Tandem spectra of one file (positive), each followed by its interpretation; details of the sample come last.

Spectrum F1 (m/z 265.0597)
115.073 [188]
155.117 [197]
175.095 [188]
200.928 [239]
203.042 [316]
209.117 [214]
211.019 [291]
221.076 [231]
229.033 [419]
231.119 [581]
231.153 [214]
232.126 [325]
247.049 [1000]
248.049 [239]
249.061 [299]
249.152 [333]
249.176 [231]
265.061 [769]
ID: Precursor loses H2O to 247.049. Retention time: 158 s.

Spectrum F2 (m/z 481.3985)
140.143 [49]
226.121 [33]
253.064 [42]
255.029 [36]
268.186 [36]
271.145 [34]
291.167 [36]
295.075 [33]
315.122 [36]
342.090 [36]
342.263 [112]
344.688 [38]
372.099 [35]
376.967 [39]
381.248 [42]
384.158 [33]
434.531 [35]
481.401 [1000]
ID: By mass alone: 140.143 C9H18N+. Retention time: 211 s.

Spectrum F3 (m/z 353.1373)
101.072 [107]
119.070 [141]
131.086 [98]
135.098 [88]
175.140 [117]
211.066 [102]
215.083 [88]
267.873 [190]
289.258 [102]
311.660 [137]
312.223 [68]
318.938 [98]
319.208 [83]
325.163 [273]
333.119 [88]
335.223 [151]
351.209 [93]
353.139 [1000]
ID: By mass alone: 119.070 C5H11O3+, 101.072 C4H9N2O+. Retention time: 323 s.

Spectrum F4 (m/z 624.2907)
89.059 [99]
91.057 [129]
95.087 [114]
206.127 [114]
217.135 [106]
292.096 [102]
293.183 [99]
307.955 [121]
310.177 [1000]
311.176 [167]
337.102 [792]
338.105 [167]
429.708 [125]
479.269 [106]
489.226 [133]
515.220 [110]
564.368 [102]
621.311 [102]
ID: By mass alone: 95.087 C7H11+, 89.059 C4H9O2+. Retention time: 324 s.

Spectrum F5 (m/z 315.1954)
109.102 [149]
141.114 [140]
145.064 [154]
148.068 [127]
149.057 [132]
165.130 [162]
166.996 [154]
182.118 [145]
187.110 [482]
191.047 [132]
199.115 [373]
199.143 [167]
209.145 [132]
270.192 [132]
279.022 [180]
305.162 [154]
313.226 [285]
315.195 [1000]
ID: Tentative composition C20H27O3+. Much of the strong signal is not assigned to this ion. Retention time: 340 s.

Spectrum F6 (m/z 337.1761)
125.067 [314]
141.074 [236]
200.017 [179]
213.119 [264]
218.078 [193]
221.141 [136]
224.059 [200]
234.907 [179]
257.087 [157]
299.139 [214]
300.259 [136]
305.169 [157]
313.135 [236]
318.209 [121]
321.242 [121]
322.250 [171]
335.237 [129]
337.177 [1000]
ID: Tentative composition C20H26NaO3+. This ion alone may not settle the call. Much of the strong signal is not assigned to this ion. Retention time: 341 s.

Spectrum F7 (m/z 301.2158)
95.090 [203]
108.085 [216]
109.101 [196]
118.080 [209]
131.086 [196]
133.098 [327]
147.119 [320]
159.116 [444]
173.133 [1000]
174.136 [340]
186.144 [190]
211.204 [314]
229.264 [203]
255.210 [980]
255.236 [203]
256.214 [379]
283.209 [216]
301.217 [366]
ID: Ion formula C20H29O2+; adduct and structure open. Much of the strong signal is not assigned to this ion. Retention time: 392 s.

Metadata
Organism or sample type: Homo sapiens
MS platform: maXis
Sample metadata: time: Week 7; method: reverse phase C18, positive ESI, Maxis Impact II; material: skin swab, armpit; clinical group: healthy
Dataset: Lululemon clothes study
Keywords: clothes, beauty
Accession: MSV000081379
